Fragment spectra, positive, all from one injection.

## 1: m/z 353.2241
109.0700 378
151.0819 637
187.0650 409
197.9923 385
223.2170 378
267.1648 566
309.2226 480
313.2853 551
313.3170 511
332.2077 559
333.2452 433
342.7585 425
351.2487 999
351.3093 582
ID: Tentative composition C22H29N2O2+. Retention time: 7.5 min.

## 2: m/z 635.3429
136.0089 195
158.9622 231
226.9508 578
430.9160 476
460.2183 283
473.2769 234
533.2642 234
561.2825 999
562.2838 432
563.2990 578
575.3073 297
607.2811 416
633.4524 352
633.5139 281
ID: Tentative composition C30H47N6O9+. The call may need more than this one scan. Retention time: 10.3 min.

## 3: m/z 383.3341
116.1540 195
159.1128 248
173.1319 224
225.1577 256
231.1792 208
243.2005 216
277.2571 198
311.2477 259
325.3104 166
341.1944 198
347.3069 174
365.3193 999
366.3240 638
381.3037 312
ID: Tentative composition C27H43O+. A better scan would help confirm this. Retention time: 9.4 min.

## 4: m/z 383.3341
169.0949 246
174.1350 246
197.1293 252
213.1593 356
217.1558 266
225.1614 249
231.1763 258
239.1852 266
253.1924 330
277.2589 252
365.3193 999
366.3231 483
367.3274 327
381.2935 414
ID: Tentative composition C27H43O+. A better scan would help confirm this. Retention time: 9.5 min.

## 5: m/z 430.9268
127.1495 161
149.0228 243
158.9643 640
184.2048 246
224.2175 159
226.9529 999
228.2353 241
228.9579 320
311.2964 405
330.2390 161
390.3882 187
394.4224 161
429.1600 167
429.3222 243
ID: Reads as inorganic or metal-containing ion. A better scan would help confirm this. Estimated probability 0.69. Retention time: 11.1 min.

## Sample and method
Source: Cyanobacteria
Instrument: maXis
Preparation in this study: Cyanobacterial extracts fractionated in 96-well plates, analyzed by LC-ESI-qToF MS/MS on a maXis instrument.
Method: LC-ESI-qToF MS/MS, maXis
Dataset: Cyanobacteria
